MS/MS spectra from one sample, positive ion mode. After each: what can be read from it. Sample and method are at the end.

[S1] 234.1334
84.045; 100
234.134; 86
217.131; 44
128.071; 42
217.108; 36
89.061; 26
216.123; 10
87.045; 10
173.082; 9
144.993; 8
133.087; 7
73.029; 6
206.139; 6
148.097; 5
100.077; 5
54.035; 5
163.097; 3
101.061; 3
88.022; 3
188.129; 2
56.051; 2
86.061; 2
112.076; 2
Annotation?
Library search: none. Formula: undetermined. Small ions: 148.097 C6H14NO3+, 133.087 C6H13O3+, 128.071 C6H10NO2+, 89.061 C4H9O2+, 87.045 C4H7O2+. Often a marker: 89.061 (polyethylene glycol unit); isomers are possible. Observed at 1.7 min.

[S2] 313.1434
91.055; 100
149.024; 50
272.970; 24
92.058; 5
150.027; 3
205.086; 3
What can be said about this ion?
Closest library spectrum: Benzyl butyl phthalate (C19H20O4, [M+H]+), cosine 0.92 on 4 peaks; too weak to name it. Formula: undetermined. Small ions: 91.055 C7H7+. Often a marker: 91.055 (benzyl or tropylium); isomers are possible. Observed at 1.7 min.

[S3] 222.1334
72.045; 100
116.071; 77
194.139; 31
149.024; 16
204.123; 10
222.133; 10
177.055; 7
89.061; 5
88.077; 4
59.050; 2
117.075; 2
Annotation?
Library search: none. Formula: undetermined. Small ions: 116.071 C5H10NO2+. Observed at 1.8 min.

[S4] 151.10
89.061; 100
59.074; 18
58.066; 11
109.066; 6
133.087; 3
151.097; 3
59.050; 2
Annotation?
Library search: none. Formula: undetermined. Small ions: 109.066 C7H9O+. Observed at 1.8 min.

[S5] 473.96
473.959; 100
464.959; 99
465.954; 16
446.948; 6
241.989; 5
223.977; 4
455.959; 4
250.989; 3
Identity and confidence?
Likely inorganic or metal-containing ion. (p = 0.80). Observed at 1.8 min.

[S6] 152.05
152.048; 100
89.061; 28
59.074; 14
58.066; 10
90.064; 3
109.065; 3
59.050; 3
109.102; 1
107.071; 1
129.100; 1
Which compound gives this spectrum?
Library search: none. Formula: undetermined. Small ions: 89.061 C4H9O2+. Often a marker: 89.061 (polyethylene glycol unit); isomers are possible. Observed at 1.8 min.

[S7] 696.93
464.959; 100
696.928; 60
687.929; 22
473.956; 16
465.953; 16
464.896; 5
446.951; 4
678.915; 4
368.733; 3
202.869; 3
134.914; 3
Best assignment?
Likely inorganic or metal-containing ion. (p = 0.80). Observed at 1.9 min.

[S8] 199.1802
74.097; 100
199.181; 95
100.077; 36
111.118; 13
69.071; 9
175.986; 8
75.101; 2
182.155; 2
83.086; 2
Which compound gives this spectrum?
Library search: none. Formula: undetermined. Small ions: 111.118 C8H15+, 100.077 C5H10NO+. Observed at 1.9 min.

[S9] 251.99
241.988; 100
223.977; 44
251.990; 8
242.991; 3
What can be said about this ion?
Likely inorganic or metal-containing ion. (p = 0.80). Observed at 1.9 min.

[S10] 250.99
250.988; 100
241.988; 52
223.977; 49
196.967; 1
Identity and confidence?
Likely inorganic or metal-containing ion. (p = 0.80). Observed at 2.0 min.

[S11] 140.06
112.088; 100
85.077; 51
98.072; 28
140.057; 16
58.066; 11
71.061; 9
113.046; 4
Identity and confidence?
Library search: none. Formula: undetermined. Observed at 2.0 min.

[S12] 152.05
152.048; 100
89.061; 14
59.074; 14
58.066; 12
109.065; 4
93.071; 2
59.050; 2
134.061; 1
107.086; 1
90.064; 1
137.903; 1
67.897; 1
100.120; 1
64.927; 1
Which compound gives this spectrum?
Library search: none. Formula: undetermined. Observed at 2.0 min.

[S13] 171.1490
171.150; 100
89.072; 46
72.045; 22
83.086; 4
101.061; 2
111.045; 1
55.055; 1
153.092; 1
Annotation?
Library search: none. Formula: undetermined. Small ions: 89.072 C3H9N2O+, 83.086 C6H11+. Observed at 2.0 min.

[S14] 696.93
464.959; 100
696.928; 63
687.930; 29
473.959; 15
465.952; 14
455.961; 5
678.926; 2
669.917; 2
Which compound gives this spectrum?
Likely inorganic or metal-containing ion. (p = 0.80). Observed at 2.0 min.

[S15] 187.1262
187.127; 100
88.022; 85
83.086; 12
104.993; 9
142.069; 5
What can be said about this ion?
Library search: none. Formula: undetermined. Observed at 2.1 min.

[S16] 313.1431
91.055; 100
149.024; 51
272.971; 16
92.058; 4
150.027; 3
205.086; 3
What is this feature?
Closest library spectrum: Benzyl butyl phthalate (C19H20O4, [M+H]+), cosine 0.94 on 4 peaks; too weak to name it. Formula: undetermined. Small ions: 91.055 C7H7+. Often a marker: 91.055 (benzyl or tropylium); isomers are possible. Observed at 2.1 min.

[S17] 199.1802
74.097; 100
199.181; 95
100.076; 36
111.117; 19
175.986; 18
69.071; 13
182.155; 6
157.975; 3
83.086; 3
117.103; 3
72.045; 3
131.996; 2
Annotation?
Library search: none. Formula: undetermined. Small ions: 111.117 C8H15+, 100.076 C5H10NO+. Observed at 2.1 min.

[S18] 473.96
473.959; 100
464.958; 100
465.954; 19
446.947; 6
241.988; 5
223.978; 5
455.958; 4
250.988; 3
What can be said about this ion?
Likely inorganic or metal-containing ion. (p = 0.80). Observed at 2.1 min.

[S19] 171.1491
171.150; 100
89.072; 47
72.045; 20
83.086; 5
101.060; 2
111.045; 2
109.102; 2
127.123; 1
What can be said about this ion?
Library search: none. Formula: undetermined. Small ions: 89.072 C3H9N2O+. Observed at 2.2 min.

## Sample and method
Mass spectrometer: Q Exactive
Preparation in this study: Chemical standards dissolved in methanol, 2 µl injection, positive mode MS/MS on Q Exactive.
Run type: standard
Material: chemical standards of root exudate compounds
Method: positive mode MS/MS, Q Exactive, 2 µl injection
Extract: methanol
Study: Library of exudate compounds
